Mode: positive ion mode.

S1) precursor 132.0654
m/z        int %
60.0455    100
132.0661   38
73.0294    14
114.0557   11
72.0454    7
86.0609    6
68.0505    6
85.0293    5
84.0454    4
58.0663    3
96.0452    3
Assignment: By mass alone: 114.0557 C5H8NO2+, 86.0609 C4H8NO+, 85.0293 C4H5O2+. Eluted at 322 s.

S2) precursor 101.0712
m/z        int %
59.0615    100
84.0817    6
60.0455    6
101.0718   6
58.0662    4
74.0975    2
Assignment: No annotation. Eluted at 331 s.

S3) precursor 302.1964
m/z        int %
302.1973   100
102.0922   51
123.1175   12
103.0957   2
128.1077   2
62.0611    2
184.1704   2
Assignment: By mass alone: 123.1175 C9H15+, 102.0922 C5H12NO+. Eluted at 325 s.

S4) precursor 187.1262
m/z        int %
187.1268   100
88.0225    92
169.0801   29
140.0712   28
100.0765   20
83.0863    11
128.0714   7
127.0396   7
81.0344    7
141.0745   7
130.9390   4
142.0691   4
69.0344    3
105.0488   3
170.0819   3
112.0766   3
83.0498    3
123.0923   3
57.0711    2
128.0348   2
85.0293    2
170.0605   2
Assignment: By mass alone: 83.0863 C6H11+. Eluted at 332 s.

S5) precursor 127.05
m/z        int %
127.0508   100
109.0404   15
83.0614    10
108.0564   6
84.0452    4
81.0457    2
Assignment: By mass alone: 109.0404 C5H5N2O+, 84.0452 C4H6NO+, 81.0457 C4H5N2+. Often a marker: 84.0452 (glutamate or glutamine fragment); isomers are possible. Eluted at 325 s.

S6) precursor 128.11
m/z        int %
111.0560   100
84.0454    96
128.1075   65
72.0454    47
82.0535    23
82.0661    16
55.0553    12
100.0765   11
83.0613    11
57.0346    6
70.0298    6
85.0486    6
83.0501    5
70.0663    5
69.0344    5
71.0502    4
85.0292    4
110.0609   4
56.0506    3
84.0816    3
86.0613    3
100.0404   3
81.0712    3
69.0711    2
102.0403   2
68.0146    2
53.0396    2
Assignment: No confident match or formula. Eluted at 334 s.

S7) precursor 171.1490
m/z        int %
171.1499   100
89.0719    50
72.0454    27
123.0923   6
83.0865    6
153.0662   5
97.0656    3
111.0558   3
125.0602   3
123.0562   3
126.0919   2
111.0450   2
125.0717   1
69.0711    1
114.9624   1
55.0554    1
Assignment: By mass alone: 97.0656 C6H9O+, 89.0719 C3H9N2O+. Eluted at 322 s.

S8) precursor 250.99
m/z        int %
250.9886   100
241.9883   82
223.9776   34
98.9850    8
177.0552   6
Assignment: Reads as inorganic or metal-containing ion. Estimated probability 0.80. Eluted at 334 s.

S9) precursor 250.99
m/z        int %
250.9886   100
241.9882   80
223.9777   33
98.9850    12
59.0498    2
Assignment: Reads as inorganic or metal-containing ion. Estimated probability 0.80. Eluted at 323 s.

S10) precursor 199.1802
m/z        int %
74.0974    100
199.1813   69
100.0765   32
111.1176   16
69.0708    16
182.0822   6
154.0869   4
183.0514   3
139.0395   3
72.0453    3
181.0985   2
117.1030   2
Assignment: By mass alone: 111.1176 C8H15+, 100.0765 C5H10NO+. Eluted at 332 s.

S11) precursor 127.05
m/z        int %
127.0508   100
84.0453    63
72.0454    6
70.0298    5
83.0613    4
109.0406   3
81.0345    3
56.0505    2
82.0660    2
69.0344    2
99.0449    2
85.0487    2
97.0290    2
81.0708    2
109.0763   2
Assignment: By mass alone: 109.0406 C5H5N2O+, 84.0453 C4H6NO+, 83.0613 C4H7N2+, 81.0345 C5H5O+. Often a marker: 84.0453 (glutamate or glutamine fragment); isomers are possible. Eluted at 336 s.

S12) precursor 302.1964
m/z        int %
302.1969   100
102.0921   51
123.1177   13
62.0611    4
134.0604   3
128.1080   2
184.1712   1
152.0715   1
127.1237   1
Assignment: By mass alone: 123.1177 C9H15+, 102.0921 C5H12NO+. Eluted at 336 s.

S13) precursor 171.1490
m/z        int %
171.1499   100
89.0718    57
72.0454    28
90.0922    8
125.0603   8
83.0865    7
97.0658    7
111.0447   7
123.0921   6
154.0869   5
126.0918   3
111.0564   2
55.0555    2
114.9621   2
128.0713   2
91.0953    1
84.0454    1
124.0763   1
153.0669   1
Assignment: By mass alone: 126.0918 C7H12NO+, 97.0658 C6H9O+, 90.0922 C4H12NO+, 89.0718 C3H9N2O+, 83.0865 C6H11+. Eluted at 332 s.

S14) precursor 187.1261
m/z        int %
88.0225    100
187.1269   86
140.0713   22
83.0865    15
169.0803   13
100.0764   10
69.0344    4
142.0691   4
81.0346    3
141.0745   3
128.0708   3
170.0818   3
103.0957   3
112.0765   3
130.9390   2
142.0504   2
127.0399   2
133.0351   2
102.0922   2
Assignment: By mass alone: 83.0865 C6H11+. Eluted at 321 s.

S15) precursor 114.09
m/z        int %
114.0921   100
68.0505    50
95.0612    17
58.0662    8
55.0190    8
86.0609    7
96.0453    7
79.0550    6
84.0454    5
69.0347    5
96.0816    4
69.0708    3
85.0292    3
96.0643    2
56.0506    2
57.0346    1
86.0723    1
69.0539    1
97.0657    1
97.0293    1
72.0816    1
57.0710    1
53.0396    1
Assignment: Not annotated. Eluted at 328 s.

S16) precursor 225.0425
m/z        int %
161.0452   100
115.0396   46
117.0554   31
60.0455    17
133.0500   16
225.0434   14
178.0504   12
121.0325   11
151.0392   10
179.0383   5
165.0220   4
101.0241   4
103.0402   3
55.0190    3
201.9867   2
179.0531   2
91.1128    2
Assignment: By mass alone: 161.0452 C6H9O5+, 133.0500 C5H9O4+, 117.0554 C5H9O3+, 115.0396 C5H7O3+. Eluted at 325 s.

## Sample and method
Organism: Pseudomonas_sp
Instrument: Q Exactive
Preparation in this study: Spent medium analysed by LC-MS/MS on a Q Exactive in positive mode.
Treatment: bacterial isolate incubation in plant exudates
Strain: URHB0015
Material: spent medium
Method: Q Exactive, positive mode, LC-MS/MS
Title: Avena isolates exudates uptake
Keywords: Avena, isolates, exudates, uptake
